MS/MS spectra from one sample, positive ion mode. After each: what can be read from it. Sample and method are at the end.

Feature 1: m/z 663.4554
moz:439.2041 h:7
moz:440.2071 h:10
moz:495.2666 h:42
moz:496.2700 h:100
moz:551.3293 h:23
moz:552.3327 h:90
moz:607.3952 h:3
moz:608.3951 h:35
Likely Tris(2,4-di-tert-butylphenyl)phosphate, CC(C)(C)c1ccc(OP(=O)(Oc2ccc(C(C)(C)C)cc2C(C)(C)C)Oc2ccc(C(C)(C)C)cc2C(C)(C)C)c(C(C)(C)C)c1 (C42H63O4P, [M+H]+). Observed at 1278 s.

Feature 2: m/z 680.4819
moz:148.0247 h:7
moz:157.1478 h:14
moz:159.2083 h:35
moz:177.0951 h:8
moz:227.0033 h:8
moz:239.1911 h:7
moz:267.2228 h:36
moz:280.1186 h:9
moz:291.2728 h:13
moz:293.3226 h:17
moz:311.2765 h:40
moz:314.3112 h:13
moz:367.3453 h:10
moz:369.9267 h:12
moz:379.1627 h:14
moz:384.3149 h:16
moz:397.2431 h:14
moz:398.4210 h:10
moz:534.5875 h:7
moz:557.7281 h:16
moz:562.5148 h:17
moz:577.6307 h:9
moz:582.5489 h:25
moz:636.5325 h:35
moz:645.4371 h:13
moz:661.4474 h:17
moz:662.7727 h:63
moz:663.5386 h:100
Composition C42H67NO4P+; not identified further. This ion alone may not settle the call. Some main peaks are unassigned, so the spectrum may be mixed. Observed at 1278 s.

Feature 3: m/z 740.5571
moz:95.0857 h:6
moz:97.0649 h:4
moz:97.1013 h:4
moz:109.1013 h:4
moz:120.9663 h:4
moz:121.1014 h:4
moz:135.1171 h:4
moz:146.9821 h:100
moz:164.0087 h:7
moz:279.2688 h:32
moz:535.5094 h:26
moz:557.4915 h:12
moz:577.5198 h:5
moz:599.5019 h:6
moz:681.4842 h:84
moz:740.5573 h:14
Likely formula C40H80NO7P ([M+Na]+, ion C40H80NNaO7P+). Class: Glycerophospholipids. Observed at 1281 s.
Annotated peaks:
- m/z 740.5573 C40H80NNaO7P+ precursor
- m/z 681.4842 C37H71NaO7P+ (C3H9N lost)
- m/z 557.4915 C35H66NaO3+
- m/z 535.5094 C35H67O3+
- m/z 279.2688 C19H35O+
- m/z 164.0087 C2H8NNaO4P+
- m/z 146.9821 C2H5NaO4P+
- m/z 135.1171 C10H15+
- m/z 121.1014 C9H13+
- m/z 109.1013 C8H13+
- m/z 95.0857 C7H11+

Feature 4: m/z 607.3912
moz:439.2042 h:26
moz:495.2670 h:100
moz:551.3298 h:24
Likely formula C38H55O4P ([M+H]+, ion C38H56O4P+). Class: Organic phosphoric acids and derivatives. Observed at 1283 s.
Annotated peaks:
- m/z 551.3298 C34H48O4P+ (C4H8 lost)
- m/z 495.2670 C30H40O4P+
- m/z 439.2042 C26H32O4P+
Chance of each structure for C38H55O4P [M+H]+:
- CC(C)(C)c1ccc(OP(=O)(Oc2ccc(C(C)(C)C)cc2C(C)(C)C)Oc2ccc(C(C)(C)C)cc2C(C)(C)C)cc1 (in silico) (0.16)
- (2-tert-butylphenyl) bis(2,4-ditert-butylphenyl) phosphate, CC(C)(C)c1ccc(OP(=O)(Oc2ccccc2C(C)(C)C)Oc2ccc(C(C)(C)C)cc2C(C)(C)C)c(C(C)(C)C)c1 (0.04)
- other (0.80)

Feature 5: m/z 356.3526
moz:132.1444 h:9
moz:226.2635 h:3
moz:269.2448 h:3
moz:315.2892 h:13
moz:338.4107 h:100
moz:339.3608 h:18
Composition C22H46NO2+; not identified further. Some main peaks are unassigned, so the spectrum may be mixed. Observed at 1284 s.

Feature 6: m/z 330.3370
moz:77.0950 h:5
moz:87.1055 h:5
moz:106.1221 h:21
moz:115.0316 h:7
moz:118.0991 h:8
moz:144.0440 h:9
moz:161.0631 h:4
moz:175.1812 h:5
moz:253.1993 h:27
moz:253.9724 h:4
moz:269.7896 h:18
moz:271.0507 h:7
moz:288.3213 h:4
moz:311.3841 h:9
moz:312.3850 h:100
Ion formula probably C20H44NO2+. Some main peaks are unassigned, so the spectrum may be mixed. Observed at 1285 s.

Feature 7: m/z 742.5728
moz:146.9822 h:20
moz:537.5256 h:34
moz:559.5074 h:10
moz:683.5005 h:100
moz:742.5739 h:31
Likely formula C40H82NO7P ([M+Na]+, ion C40H82NNaO7P+). Observed at 1294 s.
Annotated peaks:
- m/z 742.5739 C40H82NNaO7P+ precursor
- m/z 683.5005 C37H73NaO7P+ (C3H9N lost)
- m/z 537.5256 C35H69O3+
- m/z 146.9822 C2H5NaO4P+

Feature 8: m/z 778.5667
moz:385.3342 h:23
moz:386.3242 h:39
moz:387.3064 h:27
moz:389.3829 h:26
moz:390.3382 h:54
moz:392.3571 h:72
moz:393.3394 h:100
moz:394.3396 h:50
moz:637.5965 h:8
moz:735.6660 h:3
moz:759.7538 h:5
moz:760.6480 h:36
Composition C45H79NO7P+; not identified further. Class: Glycerophospholipids. What was isolated is the M+2 isotope of that ion. Observed at 1298 s.

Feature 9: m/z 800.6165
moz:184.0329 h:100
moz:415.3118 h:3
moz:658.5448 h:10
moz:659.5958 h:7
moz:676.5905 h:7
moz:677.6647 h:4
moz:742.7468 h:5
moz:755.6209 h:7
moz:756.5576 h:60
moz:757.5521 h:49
Ion formula probably C45H87NO8P+. Observed at 1302 s.

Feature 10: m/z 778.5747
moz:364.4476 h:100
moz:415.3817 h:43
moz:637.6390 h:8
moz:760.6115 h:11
Composition C45H81NO7P+; not identified further. This scan alone may not settle the call. Some main peaks are unassigned, so the spectrum may be mixed. Observed at 1307 s.

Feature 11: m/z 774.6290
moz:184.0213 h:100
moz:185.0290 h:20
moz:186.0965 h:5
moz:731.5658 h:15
Ion formula probably C44H87NO7P+. What was isolated is the M+2 isotope of that ion. Observed at 1308 s.

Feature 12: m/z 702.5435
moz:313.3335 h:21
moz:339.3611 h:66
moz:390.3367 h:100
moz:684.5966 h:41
Tentatively the lipid PE 34:0 (C39H78NO8P, [M+H-H2O]+). Observed at 1309 s.
Annotated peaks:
- m/z 390.3367 C25H44NO2+

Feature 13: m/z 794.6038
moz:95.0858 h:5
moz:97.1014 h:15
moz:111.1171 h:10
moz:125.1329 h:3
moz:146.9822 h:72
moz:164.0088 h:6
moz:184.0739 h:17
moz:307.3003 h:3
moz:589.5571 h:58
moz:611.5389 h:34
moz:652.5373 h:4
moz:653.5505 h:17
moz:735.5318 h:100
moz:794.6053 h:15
Tentatively the lipid PC O-36:2 (C44H86NO7P, [M+Na]+). Observed at 1310 s.
Annotated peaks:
- m/z 794.6053 C44H86NNaO7P+ precursor
- m/z 735.5318 C41H77NaO7P+ (C3H9N lost)
- m/z 589.5571 C39H73O3+
- m/z 164.0088 C2H8NNaO4P+
- m/z 146.9822 C2H5NaO4P+
- m/z 111.1171 C8H15+
- m/z 97.1014 C7H13+
- m/z 95.0858 C7H11+

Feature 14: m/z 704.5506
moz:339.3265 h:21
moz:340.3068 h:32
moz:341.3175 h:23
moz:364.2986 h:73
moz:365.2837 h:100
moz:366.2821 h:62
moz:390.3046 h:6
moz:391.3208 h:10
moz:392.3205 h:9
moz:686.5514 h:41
Ion formula probably C39H77NO7P+. What was isolated is the M+2 isotope of that ion. Observed at 1312 s.

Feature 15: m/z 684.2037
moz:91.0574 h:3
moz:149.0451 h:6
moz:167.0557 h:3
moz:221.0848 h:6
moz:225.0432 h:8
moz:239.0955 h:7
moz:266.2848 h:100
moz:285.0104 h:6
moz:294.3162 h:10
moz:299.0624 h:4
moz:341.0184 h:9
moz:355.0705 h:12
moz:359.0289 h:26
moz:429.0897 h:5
Likely siloxane background ion. Observed at 1317 s.

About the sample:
Species: Homo sapiens
Instrument: LTQ Orbitrap Velos
Preparation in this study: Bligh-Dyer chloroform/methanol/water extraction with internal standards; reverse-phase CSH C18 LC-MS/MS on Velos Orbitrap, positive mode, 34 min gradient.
Strain: HEK293T
Material: cells
Treatment: viral protein orf10 plasmid
Time: 48 h
Study: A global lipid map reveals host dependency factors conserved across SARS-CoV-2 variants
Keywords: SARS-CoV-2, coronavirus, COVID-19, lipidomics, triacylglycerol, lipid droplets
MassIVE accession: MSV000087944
